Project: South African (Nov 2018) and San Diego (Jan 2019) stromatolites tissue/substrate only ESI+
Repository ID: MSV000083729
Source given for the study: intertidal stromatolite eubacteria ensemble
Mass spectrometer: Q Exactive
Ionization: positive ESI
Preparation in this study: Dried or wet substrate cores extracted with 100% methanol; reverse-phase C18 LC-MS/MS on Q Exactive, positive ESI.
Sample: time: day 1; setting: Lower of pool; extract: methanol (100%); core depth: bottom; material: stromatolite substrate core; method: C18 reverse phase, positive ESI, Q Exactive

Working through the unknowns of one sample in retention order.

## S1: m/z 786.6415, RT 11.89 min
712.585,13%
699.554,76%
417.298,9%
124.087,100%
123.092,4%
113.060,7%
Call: Low-mass fragments fit 124.087 C6H10N3+, 113.060 C6H9O2+. No formula scored well. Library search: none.

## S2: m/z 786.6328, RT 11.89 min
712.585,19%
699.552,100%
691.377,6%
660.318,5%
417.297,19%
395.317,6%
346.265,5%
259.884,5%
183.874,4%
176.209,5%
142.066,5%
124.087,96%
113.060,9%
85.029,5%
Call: Low-mass fragments fit 124.087 C6H10N3+, 113.060 C6H9O2+, 85.029 C4H5O2+. No formula scored well. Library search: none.

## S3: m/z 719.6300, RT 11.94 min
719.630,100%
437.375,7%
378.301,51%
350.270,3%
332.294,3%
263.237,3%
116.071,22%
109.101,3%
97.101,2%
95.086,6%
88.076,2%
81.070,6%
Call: Tentative composition C44H83N2O5+. Estimated probability 0.52.
Assigned peaks: 719.630 precursor; 437.375 C26H49N2O3+; 378.301 C23H40NO3+; 350.270 C21H36NO3+; 332.294 C22H38NO+; 263.237 C18H31O+; 116.071 C5H10NO2+; 109.101 C8H13+; 97.101 C7H13+; 95.086 C7H11+; 88.076 C4H10NO+; 81.070 C6H9+

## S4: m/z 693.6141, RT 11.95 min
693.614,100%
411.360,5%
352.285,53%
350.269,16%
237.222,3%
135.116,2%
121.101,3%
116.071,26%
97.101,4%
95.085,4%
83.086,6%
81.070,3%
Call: Low-mass fragments fit 121.101 C9H13+, 116.071 C5H10NO2+, 97.101 C7H13+, 95.085 C7H11+, 83.086 C6H11+, 81.070 C6H9+. Formula candidates: C42H81N2O5+ (score 0.37, explains 82%). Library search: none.

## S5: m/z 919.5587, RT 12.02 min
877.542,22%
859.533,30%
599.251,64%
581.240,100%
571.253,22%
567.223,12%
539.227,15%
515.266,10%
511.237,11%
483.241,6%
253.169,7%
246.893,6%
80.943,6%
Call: Tentative composition C55H75N4O8+. Estimated probability 0.63.
Assigned peaks: 859.533 C53H71N4O6+ (loss of C2H4O2); 599.251 C33H35N4O7+; 581.240 C33H33N4O6+; 571.253 C32H35N4O6+; 567.223 C32H31N4O6+; 511.237 C35H31N2O2+

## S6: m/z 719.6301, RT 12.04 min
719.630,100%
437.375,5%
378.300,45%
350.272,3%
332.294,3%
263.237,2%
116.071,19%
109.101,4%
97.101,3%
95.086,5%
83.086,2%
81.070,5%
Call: Tentative composition C44H83N2O5+. Estimated probability 0.52.
Assigned peaks: 719.630 precursor; 437.375 C26H49N2O3+; 378.300 C23H40NO3+; 332.294 C22H38NO+; 263.237 C18H31O+; 116.071 C5H10NO2+; 109.101 C8H13+; 97.101 C7H13+; 95.086 C7H11+; 83.086 C6H11+; 81.070 C6H9+

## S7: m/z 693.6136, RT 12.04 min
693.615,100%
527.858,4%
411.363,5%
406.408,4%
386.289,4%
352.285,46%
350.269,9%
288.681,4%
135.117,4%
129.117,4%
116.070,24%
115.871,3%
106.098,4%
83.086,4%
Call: Formula candidates: C42H81N2O5+ (score 0.72, explains 60%). Assuming C42H81N2O5+: fragment formulas: 386.289 C21H40NO5+, 352.285 C21H38NO3+, 350.269 C21H36NO3+, 135.117 C10H15+, 116.070 C5H10NO2+, 83.086 C6H11+. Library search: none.

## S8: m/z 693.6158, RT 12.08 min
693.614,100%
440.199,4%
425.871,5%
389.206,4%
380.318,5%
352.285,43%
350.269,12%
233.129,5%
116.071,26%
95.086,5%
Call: Low-mass fragments fit 116.071 C5H10NO2+, 95.086 C7H11+. Formula candidates: C42H81N2O5+ (score 0.25, explains 77%). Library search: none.

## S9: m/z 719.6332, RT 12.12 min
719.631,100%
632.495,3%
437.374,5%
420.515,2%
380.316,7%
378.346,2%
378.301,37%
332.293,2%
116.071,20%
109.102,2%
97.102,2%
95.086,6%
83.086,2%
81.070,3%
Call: Tentative composition C44H83N2O5+. Estimated probability 0.52.
Assigned peaks: 719.631 precursor; 437.374 C26H49N2O3+; 380.316 C23H42NO3+; 378.301 C23H40NO3+; 116.071 C5H10NO2+; 109.102 C8H13+; 97.102 C7H13+; 95.086 C7H11+; 83.086 C6H11+; 81.070 C6H9+

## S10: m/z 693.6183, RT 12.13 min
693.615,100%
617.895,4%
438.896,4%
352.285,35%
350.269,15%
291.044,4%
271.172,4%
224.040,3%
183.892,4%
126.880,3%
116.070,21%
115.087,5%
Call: Low-mass fragments fit 116.070 C5H10NO2+, 115.087 C5H11N2O+. No formula scored well. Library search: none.

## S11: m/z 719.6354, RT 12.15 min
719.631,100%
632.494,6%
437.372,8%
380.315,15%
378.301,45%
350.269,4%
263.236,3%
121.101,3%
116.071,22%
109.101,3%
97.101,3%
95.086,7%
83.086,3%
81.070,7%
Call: Low-mass fragments fit 121.101 C9H13+, 116.071 C5H10NO2+, 109.101 C8H13+, 97.101 C7H13+, 95.086 C7H11+, 83.086 C6H11+, 81.070 C6H9+. No formula scored well. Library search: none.

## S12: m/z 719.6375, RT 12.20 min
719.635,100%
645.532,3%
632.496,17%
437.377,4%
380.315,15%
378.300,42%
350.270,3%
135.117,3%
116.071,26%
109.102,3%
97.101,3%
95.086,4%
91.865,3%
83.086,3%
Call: Low-mass fragments fit 135.117 C10H15+, 116.071 C5H10NO2+, 109.102 C8H13+, 97.101 C7H13+, 95.086 C7H11+, 83.086 C6H11+. No formula scored well. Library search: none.

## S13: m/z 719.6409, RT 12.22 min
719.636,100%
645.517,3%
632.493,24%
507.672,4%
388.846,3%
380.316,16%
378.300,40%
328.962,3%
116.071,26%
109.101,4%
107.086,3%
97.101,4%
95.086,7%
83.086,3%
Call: Low-mass fragments fit 116.071 C5H10NO2+, 109.101 C8H13+, 107.086 C8H11+, 97.101 C7H13+, 95.086 C7H11+, 83.086 C6H11+. No formula scored well. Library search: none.

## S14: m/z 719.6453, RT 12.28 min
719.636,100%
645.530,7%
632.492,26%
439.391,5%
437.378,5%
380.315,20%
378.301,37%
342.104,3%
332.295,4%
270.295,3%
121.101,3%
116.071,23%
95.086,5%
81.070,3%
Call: Low-mass fragments fit 121.101 C9H13+, 116.071 C5H10NO2+, 95.086 C7H11+, 81.070 C6H9+. No formula scored well. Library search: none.

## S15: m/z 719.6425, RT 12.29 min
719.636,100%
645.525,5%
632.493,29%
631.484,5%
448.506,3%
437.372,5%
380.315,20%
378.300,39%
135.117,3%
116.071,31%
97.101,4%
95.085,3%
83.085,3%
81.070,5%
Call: Low-mass fragments fit 135.117 C10H15+, 116.071 C5H10NO2+, 97.101 C7H13+, 95.085 C7H11+, 83.085 C6H11+, 81.070 C6H9+. No formula scored well. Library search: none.

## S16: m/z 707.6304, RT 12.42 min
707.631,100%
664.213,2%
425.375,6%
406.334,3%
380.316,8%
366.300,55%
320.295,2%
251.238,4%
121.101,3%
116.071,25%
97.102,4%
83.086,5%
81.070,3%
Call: Formula candidates: C43H83N2O5+ (score 0.62, explains 79%). Assuming C43H83N2O5+: fragments: 425.375 C25H49N2O3+, 380.316 C23H42NO3+, 366.300 C22H40NO3+, 320.295 C21H38NO+, 251.238 C17H31O+, 121.101 C9H13+, 116.071 C5H10NO2+, 97.102 C7H13+, 83.086 C6H11+, 81.070 C6H9+. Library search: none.

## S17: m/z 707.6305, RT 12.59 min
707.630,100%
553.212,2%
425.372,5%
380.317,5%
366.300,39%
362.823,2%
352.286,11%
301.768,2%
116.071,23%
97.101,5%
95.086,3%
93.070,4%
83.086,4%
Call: Formula candidates: C43H83N2O5+ (score 0.57, explains 85%). Assuming C43H83N2O5+: main product ions: 425.372 C25H49N2O3+, 380.317 C23H42NO3+, 366.300 C22H40NO3+, 352.286 C21H38NO3+, 116.071 C5H10NO2+, 97.101 C7H13+, 95.086 C7H11+, 93.070 C7H9+, 83.086 C6H11+. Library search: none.

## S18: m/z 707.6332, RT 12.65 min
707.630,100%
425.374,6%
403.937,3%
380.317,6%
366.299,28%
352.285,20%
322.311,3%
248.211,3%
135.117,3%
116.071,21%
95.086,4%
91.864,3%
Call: Low-mass fragments fit 135.117 C10H15+, 116.071 C5H10NO2+, 95.086 C7H11+. Formula candidates: C43H83N2O5+ (score 0.09, explains 83%). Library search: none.

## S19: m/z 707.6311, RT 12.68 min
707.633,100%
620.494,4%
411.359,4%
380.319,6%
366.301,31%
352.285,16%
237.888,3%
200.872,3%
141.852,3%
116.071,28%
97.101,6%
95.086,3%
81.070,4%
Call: Low-mass fragments fit 116.071 C5H10NO2+, 97.101 C7H13+, 95.086 C7H11+, 81.070 C6H9+. Formula candidates: C43H83N2O5+ (score 0.37, explains 78%). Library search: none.

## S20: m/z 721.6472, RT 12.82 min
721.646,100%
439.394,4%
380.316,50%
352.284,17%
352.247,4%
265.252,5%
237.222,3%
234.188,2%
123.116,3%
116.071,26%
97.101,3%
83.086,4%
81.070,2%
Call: Low-mass fragments fit 123.116 C9H15+, 116.071 C5H10NO2+, 97.101 C7H13+, 83.086 C6H11+. Formula candidates: C44H85N2O5+ (score 0.33, explains 89%). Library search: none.

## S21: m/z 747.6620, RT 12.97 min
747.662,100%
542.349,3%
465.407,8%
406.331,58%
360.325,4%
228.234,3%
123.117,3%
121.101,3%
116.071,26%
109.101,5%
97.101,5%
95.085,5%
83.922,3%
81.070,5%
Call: Formula candidates: C46H87N2O5+ (score 0.50, explains 85%). Assuming C46H87N2O5+: assigned ions: 465.407 C28H53N2O3+, 406.331 C25H44NO3+, 360.325 C24H42NO+, 123.117 C9H15+, 121.101 C9H13+, 116.071 C5H10NO2+, 109.101 C8H13+, 97.101 C7H13+, 95.085 C7H11+, 81.070 C6H9+. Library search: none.

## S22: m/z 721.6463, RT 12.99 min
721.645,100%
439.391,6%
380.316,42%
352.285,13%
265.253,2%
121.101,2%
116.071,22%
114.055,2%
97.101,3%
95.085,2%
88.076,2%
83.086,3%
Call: Low-mass fragments fit 116.071 C5H10NO2+, 97.101 C7H13+, 95.085 C7H11+, 88.076 C4H10NO+, 83.086 C6H11+. Formula candidates: C44H85N2O5+ (score 0.36, explains 97%). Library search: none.

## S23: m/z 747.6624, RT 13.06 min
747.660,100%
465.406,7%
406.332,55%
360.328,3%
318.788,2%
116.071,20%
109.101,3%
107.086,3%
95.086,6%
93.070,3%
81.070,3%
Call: Low-mass fragments fit 116.071 C5H10NO2+, 109.101 C8H13+, 107.086 C8H11+, 95.086 C7H11+, 93.070 C7H9+, 81.070 C6H9+. Formula candidates: C46H87N2O5+ (score 0.42, explains 90%). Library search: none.

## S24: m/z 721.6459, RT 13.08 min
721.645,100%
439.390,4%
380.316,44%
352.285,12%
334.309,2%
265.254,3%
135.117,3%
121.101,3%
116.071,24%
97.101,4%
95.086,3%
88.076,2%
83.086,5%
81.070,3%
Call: Low-mass fragments fit 135.117 C10H15+, 121.101 C9H13+, 116.071 C5H10NO2+, 97.101 C7H13+, 95.086 C7H11+, 83.086 C6H11+, 81.070 C6H9+. Formula candidates: C44H85N2O5+ (score 0.35, explains 97%). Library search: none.

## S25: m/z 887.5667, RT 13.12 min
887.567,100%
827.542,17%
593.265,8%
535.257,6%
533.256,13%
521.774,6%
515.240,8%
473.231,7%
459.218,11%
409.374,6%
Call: Tentative composition C52H80NaO10+. Estimated probability 0.69.
Assigned peaks: 887.567 precursor; 827.542 C50H76NaO8+ (loss of C2H4O2); 533.256 C32H37O7+; 515.240 C30H36NaO6+

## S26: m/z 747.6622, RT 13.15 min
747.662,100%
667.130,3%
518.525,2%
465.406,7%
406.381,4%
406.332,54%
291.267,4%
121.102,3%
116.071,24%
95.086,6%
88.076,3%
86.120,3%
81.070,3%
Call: Formula candidates: C46H87N2O5+ (score 0.51, explains 85%). Assuming C46H87N2O5+: peaks explained: 465.406 C28H53N2O3+, 406.332 C25H44NO3+, 291.267 C20H35O+, 121.102 C9H13+, 116.071 C5H10NO2+, 95.086 C7H11+, 88.076 C4H10NO+, 81.070 C6H9+. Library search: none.

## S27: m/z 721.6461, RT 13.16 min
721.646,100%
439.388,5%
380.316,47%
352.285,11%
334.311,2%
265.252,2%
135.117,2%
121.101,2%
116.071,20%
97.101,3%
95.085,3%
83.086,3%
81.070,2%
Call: Low-mass fragments fit 116.071 C5H10NO2+, 97.101 C7H13+, 95.085 C7H11+, 83.086 C6H11+. Formula candidates: C44H85N2O5+ (score 0.39, explains 100%). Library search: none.

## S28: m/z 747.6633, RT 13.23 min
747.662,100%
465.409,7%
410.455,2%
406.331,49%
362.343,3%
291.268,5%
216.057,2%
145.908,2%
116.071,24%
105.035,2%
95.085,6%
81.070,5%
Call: Low-mass fragments fit 116.071 C5H10NO2+, 95.085 C7H11+, 81.070 C6H9+. No formula scored well. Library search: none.

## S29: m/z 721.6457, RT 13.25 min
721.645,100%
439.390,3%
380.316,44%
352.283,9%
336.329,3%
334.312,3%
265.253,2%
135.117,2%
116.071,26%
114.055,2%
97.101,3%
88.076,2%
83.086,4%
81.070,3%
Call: Low-mass fragments fit 116.071 C5H10NO2+, 97.101 C7H13+, 83.086 C6H11+, 81.070 C6H9+. Formula candidates: C44H85N2O5+ (score 0.34, explains 96%). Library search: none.
